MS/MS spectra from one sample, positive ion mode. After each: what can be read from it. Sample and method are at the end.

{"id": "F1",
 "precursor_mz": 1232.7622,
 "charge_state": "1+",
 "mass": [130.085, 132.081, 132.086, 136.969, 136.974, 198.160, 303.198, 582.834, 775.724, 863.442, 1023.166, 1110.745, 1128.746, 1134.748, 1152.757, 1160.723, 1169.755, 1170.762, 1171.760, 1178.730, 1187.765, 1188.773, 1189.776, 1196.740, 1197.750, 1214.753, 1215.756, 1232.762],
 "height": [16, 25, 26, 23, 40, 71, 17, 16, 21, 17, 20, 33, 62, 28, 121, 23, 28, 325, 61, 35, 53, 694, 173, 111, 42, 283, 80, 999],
 "label": ["", "", "", "", "", "C10H20N3O+", "", "", "", "", "", "", "C60H106NO18+", "", "", "", "", "C61H108N3O18+ (loss of CH2O3)", "", "C62H104N3O18+ (loss of 3 H2O)", "", "C61H110N3O19+ (loss of CO2)", "", "C62H106N3O19+ (loss of 2 H2O)", "", "C62H108N3O20+ (loss of H2O)", "", "precursor"]}
Assignment: Likely formula C62H109N3O21 ([M+H]+, ion C62H110N3O21+). tR 4.8 min.
Possible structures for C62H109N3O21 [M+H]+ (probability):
0.10 CN=C(N)NCCCC=CCCCC(C)CC(C)C1OC(=O)C(C)C(O)CCC(C)C(O)CC(O)C(C)C(O)CCC(C)C(O)CC2(O)OC(CC(OC(=O)CC(O)O)CC(O)CC(O)C(C)C(O)C=CC=CC1C)CC(OC(=O)CC(=O)O)C2O
0.90 other

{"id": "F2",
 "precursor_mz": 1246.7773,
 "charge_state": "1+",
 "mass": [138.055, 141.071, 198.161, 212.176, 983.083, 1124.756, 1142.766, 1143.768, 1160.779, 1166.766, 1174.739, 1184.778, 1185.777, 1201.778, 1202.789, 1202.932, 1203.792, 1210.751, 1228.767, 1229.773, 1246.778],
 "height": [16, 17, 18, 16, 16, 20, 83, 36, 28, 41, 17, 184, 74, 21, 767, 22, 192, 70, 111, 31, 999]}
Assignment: Precursor loses H2O to 1228.767, CO2 to 1202.789. tR 4.8 min.

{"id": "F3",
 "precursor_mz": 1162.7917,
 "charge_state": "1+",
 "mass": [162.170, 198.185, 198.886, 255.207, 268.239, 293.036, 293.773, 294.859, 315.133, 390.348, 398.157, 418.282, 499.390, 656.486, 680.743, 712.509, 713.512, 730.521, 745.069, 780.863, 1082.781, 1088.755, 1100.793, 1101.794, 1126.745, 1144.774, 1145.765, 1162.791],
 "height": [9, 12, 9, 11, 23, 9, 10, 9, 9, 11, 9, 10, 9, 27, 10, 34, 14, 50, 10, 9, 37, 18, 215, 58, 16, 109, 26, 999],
 "label": ["", "C12H24NO+", "", "C14H27N2O2+", "C15H30N3O+", "", "", "", "", "C24H44N3O+", "", "", "", "", "C44H94N3O+", "", "", "", "", "", "", "C54H98N13O10+ (loss of C3H6O2)", "C56H102N13O9+ (loss of CH2O3)", "", "", "", "C57H101N12O12+ (loss of NH3)", "precursor"]}
Assignment: Ion formula probably C57H104N13O12+. tR 4.8 min.

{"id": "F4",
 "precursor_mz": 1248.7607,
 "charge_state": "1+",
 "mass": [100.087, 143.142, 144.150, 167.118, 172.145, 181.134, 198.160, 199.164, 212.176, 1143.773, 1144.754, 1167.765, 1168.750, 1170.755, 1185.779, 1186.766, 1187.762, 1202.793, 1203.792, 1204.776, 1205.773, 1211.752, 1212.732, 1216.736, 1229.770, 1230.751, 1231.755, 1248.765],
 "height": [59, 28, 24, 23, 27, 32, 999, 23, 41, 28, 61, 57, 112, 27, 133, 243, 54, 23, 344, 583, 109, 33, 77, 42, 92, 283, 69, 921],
 "label": ["C4H10N3+", "", "", "", "", "", "C10H20N3O+", "", "C11H22N3O+", "", "", "", "C61H106N3O18+ (loss of CH4O4)", "", "", "", "", "", "", "C61H110N3O20+ (loss of CO2)", "", "", "C62H106N3O20+ (loss of 2 H2O)", "C61H106N3O21+ (loss of CH4O)", "", "C62H108N3O21+ (loss of H2O)", "", "precursor"]}
Assignment: Ion formula probably C62H110N3O22+. This ion alone may not settle the call. tR 4.8 min.

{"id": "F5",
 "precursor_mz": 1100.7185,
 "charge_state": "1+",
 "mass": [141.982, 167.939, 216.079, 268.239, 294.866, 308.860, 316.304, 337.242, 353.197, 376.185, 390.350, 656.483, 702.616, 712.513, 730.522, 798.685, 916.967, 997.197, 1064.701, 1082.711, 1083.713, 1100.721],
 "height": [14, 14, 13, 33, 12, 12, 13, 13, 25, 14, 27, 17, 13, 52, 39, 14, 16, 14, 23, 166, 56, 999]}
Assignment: Precursor loses H2O to 1082.711, 2 H2O to 1064.701. tR 4.8 min.

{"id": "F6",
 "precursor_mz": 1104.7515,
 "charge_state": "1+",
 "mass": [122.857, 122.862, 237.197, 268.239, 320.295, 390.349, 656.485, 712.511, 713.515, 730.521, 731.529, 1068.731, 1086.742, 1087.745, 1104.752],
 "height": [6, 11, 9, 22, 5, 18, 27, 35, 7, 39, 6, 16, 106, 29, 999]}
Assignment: Precursor loses H2O to 1086.742, 2 H2O to 1068.731. tR 4.8 min.

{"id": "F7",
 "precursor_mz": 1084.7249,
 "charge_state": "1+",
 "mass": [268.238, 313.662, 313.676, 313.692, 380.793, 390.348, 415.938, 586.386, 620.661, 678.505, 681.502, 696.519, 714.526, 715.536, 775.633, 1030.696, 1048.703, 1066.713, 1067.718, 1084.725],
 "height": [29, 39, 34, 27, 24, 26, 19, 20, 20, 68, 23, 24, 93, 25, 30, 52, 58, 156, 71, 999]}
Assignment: Precursor loses H2O to 1066.713, 2 H2O to 1048.703, 3 H2O to 1030.696. tR 4.9 min.

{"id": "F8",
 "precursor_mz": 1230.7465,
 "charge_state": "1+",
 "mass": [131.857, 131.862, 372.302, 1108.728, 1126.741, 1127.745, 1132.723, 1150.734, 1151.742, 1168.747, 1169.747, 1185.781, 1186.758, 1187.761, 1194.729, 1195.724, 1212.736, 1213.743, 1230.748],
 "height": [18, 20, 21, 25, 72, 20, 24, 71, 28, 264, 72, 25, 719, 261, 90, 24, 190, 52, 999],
 "label": ["", "", "", "", "", "", "", "C61H104N3O17+ (loss of CH4O4)", "", "C61H106N3O18+ (loss of CH2O3)", "", "", "C61H108N3O19+ (loss of CO2)", "", "C62H104N3O19+ (loss of 2 H2O)", "", "C62H106N3O20+ (loss of H2O)", "", "precursor"]}
Assignment: [M+H]+ of C62H107N3O21; a weak lead is CNC(=N)NCCCC=CCCCC(C)CC(C)C1OC(=O)C(C)C(O)CCC(C)C(O)CC(O)C(C)C(O)CCC(C)C(O)CC2(O)OC(CC(OC(=O)CC(=O)O)CC(O)CC(O)C(C)C(O)C=CC=CC1C)CC(OC(=O)CC(=O)O)C2O or something close to it. tR 4.9 min.
Possible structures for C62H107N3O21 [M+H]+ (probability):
0.07 CNC(=N)NCCCC=CCCCC(C)CC(C)C1OC(=O)C(C)C(O)CCC(C)C(O)CC(O)C(C)C(O)CCC(C)C(O)CC2(O)OC(CC(OC(=O)CC(=O)O)CC(O)CC(O)C(C)C(O)C=CC=CC1C)CC(OC(=O)CC(=O)O)C2O
0.06 19-O-Malonylniphimycin, CNC(=N)NCCCC=CCCCC(C)CC(C)C1OC(=O)C(C)C(O)CCC(C)C(O)C(C)C(O)C(C)C(O)CCCC(O)CC2(O)OC(CC(OC(=O)CC(=O)O)CC(O)CC(O)C(C)C(O)C=CC=CC1C)CC(OC(=O)CC(=O)O)C2O
0.87 other

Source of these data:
Species: Streptomyces sp.
Instrument: Q Exactive
Material: culture extract
Method: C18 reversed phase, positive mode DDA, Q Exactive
Medium: ISP-2 agar
Extract: methanol
Time: 14 days
Data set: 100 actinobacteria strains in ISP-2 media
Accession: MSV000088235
